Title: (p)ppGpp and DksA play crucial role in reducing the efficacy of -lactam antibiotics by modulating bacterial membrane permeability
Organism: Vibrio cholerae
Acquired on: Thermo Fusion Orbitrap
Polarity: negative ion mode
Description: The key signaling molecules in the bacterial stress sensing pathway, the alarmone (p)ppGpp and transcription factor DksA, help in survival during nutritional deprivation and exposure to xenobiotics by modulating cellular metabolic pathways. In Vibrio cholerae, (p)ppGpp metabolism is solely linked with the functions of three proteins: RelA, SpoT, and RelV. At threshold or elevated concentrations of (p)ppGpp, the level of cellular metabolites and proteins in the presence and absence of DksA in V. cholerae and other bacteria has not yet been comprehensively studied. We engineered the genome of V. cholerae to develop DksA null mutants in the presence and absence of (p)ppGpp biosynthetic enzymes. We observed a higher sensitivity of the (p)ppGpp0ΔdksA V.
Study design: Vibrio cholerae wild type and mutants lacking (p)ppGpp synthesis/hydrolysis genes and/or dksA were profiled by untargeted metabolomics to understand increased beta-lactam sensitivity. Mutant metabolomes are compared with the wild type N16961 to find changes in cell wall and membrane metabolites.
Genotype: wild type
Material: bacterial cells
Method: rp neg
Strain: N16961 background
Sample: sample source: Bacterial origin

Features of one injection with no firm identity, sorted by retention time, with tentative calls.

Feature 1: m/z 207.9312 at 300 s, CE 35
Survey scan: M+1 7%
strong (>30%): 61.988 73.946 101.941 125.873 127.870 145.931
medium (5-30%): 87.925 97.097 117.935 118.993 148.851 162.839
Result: Likely inorganic or metal-containing ion.

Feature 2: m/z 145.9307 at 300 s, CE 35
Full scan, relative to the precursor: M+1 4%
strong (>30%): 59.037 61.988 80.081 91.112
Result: Likely inorganic or metal-containing ion. This scan alone may not settle the call.

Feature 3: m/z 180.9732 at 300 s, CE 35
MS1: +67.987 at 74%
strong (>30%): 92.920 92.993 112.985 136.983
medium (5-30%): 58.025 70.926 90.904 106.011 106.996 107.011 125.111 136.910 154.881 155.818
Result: Best ion formula, uncertain: C3HF3NaO4-. This ion alone may not settle the call. Some main peaks are unassigned, so the spectrum may be mixed.

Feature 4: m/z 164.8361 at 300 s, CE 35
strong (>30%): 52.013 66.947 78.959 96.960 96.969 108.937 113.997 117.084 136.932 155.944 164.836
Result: Likely inorganic or metal-containing ion.

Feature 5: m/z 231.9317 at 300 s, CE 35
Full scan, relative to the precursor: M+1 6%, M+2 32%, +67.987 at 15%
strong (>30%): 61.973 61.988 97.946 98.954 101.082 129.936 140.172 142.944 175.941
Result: Likely inorganic or metal-containing ion.

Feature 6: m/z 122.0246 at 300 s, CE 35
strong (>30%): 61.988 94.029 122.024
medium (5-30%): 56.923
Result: The ion is C6H4NO2-. This scan alone may not settle the call. Some main peaks are unassigned, so the spectrum may be mixed.

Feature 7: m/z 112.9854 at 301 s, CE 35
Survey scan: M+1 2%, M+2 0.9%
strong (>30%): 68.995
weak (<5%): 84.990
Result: Tentatively Trifluoroacetic acid, O=C(O)C(F)(F)F (C2HF3O2, [M-H]-).
Structure candidates for C2HF3O2 [M-H]-, most likely first: Trifluoroacetic acid, O=C(O)C(F)(F)F (65%) | something else (35%)
Peak assignments: 84.990 = CF3O- (loss of CO) | 68.995 = CF3- (loss of CO2)

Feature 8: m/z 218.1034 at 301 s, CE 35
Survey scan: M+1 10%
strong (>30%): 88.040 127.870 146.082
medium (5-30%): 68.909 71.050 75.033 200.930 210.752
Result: The ion is C9H16NO5-.
Peak assignments: 146.082 = C6H12NO3- (loss of C3H4O2) | 88.040 = C3H6NO2- | 71.050 = C4H7O-

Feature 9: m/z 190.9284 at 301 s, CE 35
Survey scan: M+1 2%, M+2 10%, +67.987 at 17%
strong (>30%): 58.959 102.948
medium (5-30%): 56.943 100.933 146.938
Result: Likely inorganic or metal-containing ion.

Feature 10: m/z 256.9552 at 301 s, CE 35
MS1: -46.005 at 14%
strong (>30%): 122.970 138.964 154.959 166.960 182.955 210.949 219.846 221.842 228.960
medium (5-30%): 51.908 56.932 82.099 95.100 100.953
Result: Likely inorganic or metal-containing ion.

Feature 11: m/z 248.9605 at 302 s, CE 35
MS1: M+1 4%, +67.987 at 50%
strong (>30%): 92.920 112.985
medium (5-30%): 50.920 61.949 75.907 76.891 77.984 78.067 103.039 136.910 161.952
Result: Likely inorganic or metal-containing ion. This scan alone may not settle the call.

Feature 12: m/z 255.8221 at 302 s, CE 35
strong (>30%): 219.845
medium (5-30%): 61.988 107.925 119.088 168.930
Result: Likely inorganic or metal-containing ion.

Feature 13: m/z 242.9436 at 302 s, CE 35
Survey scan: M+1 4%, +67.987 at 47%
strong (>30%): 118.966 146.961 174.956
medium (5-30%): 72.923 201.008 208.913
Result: Likely inorganic or metal-containing ion. This scan alone may not settle the call.

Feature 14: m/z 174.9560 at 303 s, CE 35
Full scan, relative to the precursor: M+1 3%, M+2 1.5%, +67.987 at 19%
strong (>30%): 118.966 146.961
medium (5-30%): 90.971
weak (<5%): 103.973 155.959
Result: Probably not a sample metabolite as such: calcium adduct ion, CaC3H3O6-.

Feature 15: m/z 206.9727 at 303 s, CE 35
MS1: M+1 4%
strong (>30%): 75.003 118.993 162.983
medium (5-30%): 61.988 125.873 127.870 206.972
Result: Likely inorganic or metal-containing ion.

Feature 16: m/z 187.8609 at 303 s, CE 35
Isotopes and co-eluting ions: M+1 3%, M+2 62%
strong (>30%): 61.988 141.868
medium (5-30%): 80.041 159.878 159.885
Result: Likely inorganic or metal-containing ion. This scan alone may not settle the call.

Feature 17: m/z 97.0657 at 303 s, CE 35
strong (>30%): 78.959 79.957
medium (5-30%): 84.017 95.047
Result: Best ion formula, uncertain: C6H9O-. May be an in-source fragment. Some main peaks are unassigned, so the spectrum may be mixed. The spectrum may be mixed.

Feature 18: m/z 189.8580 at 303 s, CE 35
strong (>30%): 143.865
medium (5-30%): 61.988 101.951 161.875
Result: Likely inorganic or metal-containing ion. This scan alone may not settle the call.

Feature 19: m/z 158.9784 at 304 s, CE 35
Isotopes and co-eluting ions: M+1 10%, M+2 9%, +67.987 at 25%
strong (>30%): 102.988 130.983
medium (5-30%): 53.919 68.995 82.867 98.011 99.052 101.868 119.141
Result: Probably not a sample metabolite as such: magnesium adduct ion, MgC3H3O6-. This scan alone may not settle the call.

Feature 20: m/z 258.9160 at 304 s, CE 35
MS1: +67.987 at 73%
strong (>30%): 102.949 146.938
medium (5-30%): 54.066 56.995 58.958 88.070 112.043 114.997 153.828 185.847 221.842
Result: Likely inorganic or metal-containing ion.

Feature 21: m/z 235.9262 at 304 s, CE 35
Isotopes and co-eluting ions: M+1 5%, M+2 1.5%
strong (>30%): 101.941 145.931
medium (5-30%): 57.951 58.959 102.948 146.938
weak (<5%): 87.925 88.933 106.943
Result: Likely inorganic or metal-containing ion.

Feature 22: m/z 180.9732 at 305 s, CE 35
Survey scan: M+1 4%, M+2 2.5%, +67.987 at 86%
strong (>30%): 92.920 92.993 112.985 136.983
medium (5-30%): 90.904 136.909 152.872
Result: Best ion formula, uncertain: C3HF3NaO4-. This ion alone may not settle the call.
Peak assignments: 136.983 = C2HF3NaO2- (loss of CO2) | 112.985 = C2F3O2- (loss of CHNaO2)

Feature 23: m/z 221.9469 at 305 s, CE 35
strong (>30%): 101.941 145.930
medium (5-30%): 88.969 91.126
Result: Likely metal adduct ion.

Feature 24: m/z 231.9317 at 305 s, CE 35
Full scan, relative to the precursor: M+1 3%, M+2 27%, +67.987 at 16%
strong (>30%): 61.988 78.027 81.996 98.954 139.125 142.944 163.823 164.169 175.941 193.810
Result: Likely inorganic or metal-containing ion. This scan alone may not settle the call.

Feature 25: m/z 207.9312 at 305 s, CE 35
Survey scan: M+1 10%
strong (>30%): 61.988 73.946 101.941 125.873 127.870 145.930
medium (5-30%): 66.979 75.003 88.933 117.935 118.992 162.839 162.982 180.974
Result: Likely inorganic or metal-containing ion.

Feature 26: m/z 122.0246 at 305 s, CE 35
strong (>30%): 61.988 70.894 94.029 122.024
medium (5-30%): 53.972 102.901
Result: The ion is C6H4NO2-. This scan alone may not settle the call. Some main peaks are unassigned, so the spectrum may be mixed.

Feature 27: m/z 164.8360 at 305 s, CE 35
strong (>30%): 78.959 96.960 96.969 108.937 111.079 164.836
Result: Likely inorganic or metal-containing ion.

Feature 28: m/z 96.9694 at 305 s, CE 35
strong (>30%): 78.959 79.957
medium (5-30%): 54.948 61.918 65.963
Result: Likely inorganic or metal-containing ion. The spectrum may be mixed.

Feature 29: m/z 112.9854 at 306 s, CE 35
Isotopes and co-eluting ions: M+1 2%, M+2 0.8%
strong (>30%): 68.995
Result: Tentatively Trifluoroacetic acid, O=C(O)C(F)(F)F (C2HF3O2, [M-H]-).
Structure candidates for C2HF3O2 [M-H]-, most likely first: Trifluoroacetic acid, O=C(O)C(F)(F)F (58%) | something else (42%)
Peak assignments: 68.995 = CF3- (loss of CO2)
